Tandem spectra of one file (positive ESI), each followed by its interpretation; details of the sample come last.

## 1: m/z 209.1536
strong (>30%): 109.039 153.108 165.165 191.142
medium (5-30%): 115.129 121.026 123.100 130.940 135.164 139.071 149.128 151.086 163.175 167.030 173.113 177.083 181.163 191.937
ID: Tentative composition C13H21O2+. Some main peaks are unassigned, so the spectrum may be mixed. Retention time: 8.8 min.

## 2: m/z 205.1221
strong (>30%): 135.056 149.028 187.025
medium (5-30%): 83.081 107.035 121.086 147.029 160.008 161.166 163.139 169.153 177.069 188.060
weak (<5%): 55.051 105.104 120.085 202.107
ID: Composition C13H17O2+; not identified further. A better scan would help confirm this. Some main peaks are unassigned, so the spectrum may be mixed. Retention time: 9.1 min.

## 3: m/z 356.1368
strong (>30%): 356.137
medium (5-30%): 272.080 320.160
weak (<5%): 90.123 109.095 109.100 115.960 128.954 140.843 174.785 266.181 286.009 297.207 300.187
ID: Tentative composition C16H23ClN3O4+. Retention time: 9.1 min.
Fragment ions: 109.100 C8H13+; 272.080 C11H15ClN3O3+ (C5H8O lost); 320.160 C16H22N3O4+ (HCl lost); 356.137 C16H23ClN3O4+ (precursor)

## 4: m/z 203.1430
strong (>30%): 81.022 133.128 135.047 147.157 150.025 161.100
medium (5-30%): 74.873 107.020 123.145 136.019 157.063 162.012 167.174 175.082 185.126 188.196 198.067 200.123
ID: Composition C14H19O+; not identified further. A better scan would help confirm this. Some main peaks are unassigned, so the spectrum may be mixed. Retention time: 9.2 min.

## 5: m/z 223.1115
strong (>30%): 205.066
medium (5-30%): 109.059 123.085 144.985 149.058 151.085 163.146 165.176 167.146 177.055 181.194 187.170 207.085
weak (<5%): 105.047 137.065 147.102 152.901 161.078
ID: Composition C16H15O+; not identified further. A better scan would help confirm this. Some main peaks are unassigned, so the spectrum may be mixed. Retention time: 9.3 min.

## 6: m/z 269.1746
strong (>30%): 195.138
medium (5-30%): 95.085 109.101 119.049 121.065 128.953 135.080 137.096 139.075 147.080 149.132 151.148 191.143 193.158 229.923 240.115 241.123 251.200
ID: Ion C15H25O4+, likely [M+H]+ of C15H24O4; structure open. Retention time: 9.3 min.
Fragment ions: 95.085 C7H11+; 109.101 C8H13+; 119.049 C8H7O+; 121.065 C8H9O+; 135.080 C9H11O+; 137.096 C9H13O+; 139.075 C8H11O2+; 147.080 C10H11O+; 149.132 C11H17+; 151.148 C11H19+; 191.143 C13H19O+ (C2H6O3 lost); 193.158 C13H21O+ (C2H4O3 lost); 195.138 C12H19O2+ (C3H6O2 lost)

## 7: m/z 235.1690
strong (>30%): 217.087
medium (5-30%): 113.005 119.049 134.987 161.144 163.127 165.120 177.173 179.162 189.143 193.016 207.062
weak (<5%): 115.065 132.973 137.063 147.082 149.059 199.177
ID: Tentative composition C15H23O2+. Some main peaks are unassigned, so the spectrum may be mixed. Retention time: 9.3 min.

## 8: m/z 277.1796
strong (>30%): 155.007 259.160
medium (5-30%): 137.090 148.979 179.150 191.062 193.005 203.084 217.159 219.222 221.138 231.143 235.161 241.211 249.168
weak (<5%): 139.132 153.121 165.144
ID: Composition C17H25O3+; not identified further. A better scan would help confirm this. Some main peaks are unassigned, so the spectrum may be mixed. Retention time: 9.4 min.

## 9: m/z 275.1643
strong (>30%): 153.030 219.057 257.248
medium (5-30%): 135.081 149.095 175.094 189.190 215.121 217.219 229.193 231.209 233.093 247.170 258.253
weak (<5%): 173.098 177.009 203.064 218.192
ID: Composition C17H23O3+; not identified further. A better scan would help confirm this. Some main peaks are unassigned, so the spectrum may be mixed. Retention time: 9.6 min.

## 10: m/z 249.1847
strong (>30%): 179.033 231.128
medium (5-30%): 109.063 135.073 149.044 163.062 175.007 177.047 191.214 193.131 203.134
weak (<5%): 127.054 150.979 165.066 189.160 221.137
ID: Composition C16H25O2+; not identified further. A better scan would help confirm this. Some main peaks are unassigned, so the spectrum may be mixed. Retention time: 9.7 min.

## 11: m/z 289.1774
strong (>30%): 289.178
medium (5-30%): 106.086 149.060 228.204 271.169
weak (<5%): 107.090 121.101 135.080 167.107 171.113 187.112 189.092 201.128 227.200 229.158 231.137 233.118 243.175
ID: By mass alone: 171.113 C8H15N2O2+, 167.107 C10H15O2+, 135.080 C9H11O+, 121.101 C9H13+, 106.086 C4H12NO2+. Retention time: 9.7 min.

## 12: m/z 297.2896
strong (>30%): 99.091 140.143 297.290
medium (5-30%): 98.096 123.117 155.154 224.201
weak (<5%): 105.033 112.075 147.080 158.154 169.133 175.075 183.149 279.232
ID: Ion C18H37N2O+, likely [M+H]+ of C18H36N2O; structure open. Retention time: 9.7 min.
Chance of each structure for C18H36N2O [M+H]+: N-(2,2,6,6-tetramethylpiperidin-4-yl)nonanamide, CCCCCCCCC(=O)NC1CC(C)(C)NC(C)(C)C1: 0.16; CC1(C)CC(OC2CC(C)(C)NC(C)(C)C2)CC(C)(C)N1: 0.14; CC1(C)CCCC(C)(C)N1N1C(C)(C)CC(O)CC1(C)C: 0.10; not listed: 0.60
Fragment ions: 98.096 C6H12N+; 99.091 C5H11N2+; 112.075 C6H10NO+; 123.117 C9H15+; 140.143 C9H18N+; 155.154 C9H19N2+; 169.133 C9H17N2O+; 183.149 C10H19N2O+; 224.201 C14H26NO+ (C4H11N lost); 297.290 C18H37N2O+ (precursor)

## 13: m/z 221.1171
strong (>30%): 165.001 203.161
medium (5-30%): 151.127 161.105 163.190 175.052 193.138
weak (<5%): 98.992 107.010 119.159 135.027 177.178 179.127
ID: Composition C13H17O3+; not identified further. A better scan would help confirm this. Some main peaks are unassigned, so the spectrum may be mixed. Retention time: 9.8 min.

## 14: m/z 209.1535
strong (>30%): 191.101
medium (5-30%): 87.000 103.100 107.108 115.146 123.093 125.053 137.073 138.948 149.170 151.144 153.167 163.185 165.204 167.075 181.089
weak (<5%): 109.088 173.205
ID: Composition C13H21O2+; not identified further. A better scan would help confirm this. Some main peaks are unassigned, so the spectrum may be mixed. Retention time: 9.8 min.

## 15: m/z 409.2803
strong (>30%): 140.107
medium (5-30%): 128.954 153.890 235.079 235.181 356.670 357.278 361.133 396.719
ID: Tentative composition C21H37N4O4+. Retention time: 9.8 min.
Fragment ions: 140.107 C8H14NO+

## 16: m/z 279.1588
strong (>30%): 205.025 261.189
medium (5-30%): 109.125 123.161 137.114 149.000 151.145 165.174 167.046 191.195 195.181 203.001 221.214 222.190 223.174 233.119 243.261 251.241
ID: Composition C16H23O4+; not identified further. A better scan would help confirm this. Some main peaks are unassigned, so the spectrum may be mixed. Retention time: 9.9 min.

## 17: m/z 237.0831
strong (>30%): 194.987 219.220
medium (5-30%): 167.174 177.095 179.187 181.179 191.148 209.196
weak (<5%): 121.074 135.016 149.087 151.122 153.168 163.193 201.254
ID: Probably not a sample metabolite as such: calcium adduct ion, CaC8H21O3S+. A better scan would help confirm this. Retention time: 10.0 min.

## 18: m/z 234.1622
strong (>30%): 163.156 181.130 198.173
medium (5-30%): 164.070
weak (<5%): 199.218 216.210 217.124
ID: Tentative composition C12H25ClNO+. A better scan would help confirm this. Some main peaks are unassigned, so the spectrum may be mixed. Retention time: 10.0 min.

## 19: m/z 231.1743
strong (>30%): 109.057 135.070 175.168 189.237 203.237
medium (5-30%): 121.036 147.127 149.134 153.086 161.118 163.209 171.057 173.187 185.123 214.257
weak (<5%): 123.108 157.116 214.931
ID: Composition C16H23O+; not identified further. A better scan would help confirm this. Some main peaks are unassigned, so the spectrum may be mixed. Retention time: 10.0 min.

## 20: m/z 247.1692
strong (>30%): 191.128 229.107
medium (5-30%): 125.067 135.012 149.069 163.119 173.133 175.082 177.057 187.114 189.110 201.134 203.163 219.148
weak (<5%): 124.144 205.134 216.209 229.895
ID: Composition C16H23O2+; not identified further. A better scan would help confirm this. Some main peaks are unassigned, so the spectrum may be mixed. Retention time: 10.1 min.

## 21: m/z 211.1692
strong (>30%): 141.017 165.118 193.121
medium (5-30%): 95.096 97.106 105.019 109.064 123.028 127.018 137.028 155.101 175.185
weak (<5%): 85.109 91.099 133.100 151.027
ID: Composition C13H23O2+; not identified further. A better scan would help confirm this. Some main peaks are unassigned, so the spectrum may be mixed. Retention time: 10.1 min.

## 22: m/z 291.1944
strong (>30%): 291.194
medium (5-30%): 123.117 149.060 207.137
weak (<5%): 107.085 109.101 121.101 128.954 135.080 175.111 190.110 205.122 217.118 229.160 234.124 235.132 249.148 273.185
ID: Losses from the precursor: H2O to 273.185, C3H6 to 249.148, C4H8 to 235.132. By mass alone: 135.080 C9H11O+, 123.117 C9H15+, 121.101 C9H13+, 109.101 C8H13+, 107.085 C8H11+. Retention time: 10.1 min.

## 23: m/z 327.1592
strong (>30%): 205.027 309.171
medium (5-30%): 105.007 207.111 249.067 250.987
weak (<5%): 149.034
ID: Composition C20H23O4+; not identified further. A better scan would help confirm this. Some main peaks are unassigned, so the spectrum may be mixed. Retention time: 10.2 min.

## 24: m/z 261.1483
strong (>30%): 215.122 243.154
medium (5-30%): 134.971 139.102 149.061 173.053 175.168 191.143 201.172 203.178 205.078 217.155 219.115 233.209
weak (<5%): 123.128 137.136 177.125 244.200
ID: Composition C16H21O3+; not identified further. A better scan would help confirm this. Some main peaks are unassigned, so the spectrum may be mixed. Retention time: 10.3 min.

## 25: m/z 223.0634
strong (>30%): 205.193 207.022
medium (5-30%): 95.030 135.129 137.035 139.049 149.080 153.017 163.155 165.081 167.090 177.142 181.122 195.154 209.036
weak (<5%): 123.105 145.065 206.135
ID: Reads as siloxane background ion. A better scan would help confirm this. Retention time: 10.3 min.

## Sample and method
Organism or sample type: Homo sapiens
Instrument: LTQ Orbitrap Velos
This injection: time: 0 hours; material: Calu-3 2B4 cells; treatment: MERS-CoV delta16 mutant infection; method: lipidomics, positive mode
Project: Human Calu-3 cell lipidome response to an icMERS coronavirus
